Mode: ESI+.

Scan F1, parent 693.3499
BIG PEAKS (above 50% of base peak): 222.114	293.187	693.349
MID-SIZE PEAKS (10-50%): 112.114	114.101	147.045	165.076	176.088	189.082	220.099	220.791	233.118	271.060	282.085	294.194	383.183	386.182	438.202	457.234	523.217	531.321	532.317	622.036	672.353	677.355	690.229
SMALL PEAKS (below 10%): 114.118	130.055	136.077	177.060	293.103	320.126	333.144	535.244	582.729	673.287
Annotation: Assigned ions: 532.317 C32H42N3O4+, 293.187 C16H25N2O3+, 233.118 C14H17O3+, 222.114 C12H16NO3+. Ion formula probably C37H49N4O9+. (p = 0.58). RT = 5.0 min.
Chance of each structure for C37H48N4O9 [M+H]+: O=C(C=Cc1ccc(O)c(O)c1)NCCCN(CCCCNCCCNC(=O)CCc1ccc(O)c(O)c1)C(=O)CCc1ccc(O)c(O)c1, p=0.21; Jaspamide P, COC1(CC2C(=O)NC(c3ccc(O)cc3)CC(=O)OC(C)CC(C)C=C(C)CC(C)C(=O)NC(C)C(=O)N2C)OC(=O)Nc2ccccc21, p=0.03; something else, p=0.76

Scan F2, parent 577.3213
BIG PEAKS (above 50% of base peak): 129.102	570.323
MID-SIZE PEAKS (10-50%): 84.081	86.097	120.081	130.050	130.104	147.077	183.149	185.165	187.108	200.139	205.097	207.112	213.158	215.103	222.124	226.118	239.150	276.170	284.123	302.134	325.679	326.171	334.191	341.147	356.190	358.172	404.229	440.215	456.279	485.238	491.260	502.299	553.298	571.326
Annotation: By mass alone: 130.050 C5H8NO3+, 120.081 C8H10N+, 86.097 C5H12N+, 84.081 C5H10N+. Possible markers: 120.081 (phenylalanine immonium), 86.097 (leucine or isoleucine immonium), 84.081 (lysine or pipecolate immonium). RT = 5.0 min

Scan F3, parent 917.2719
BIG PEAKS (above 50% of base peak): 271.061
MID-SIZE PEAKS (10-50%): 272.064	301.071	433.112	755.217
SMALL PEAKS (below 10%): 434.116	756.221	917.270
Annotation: Precursor loses C6H10O5 to 755.217. C43H49O22+; most likely C43H49O22 as [M]+. No structure assigned. Class: Flavonoids. (p = 0.86). RT = 5.1 min.
Chance of each structure for C43H49O22 [M]+: Pelargonidin 3-(4'''-feruloylrutinoside)-5-glucoside, COc1cc(C=CC(=O)OC2C(C)OC(OCC3OC(Oc4cc5c(OC6OC(CO)C(O)C(O)C6O)cc(O)cc5[o+]c4-c4ccc(O)cc4)C(O)C(O)C3O)C(O)C2O)ccc1O, p=0.27; something else, p=0.73

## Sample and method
Source: Solanum tuberosum
MS platform: maXis Impact
Study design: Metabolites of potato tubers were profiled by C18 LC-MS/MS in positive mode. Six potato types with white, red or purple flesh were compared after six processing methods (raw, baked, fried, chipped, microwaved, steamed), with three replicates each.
Strain: Mountain Rose
Flesh color: Red
Treatment: Fries
Material: potato tuber
Method: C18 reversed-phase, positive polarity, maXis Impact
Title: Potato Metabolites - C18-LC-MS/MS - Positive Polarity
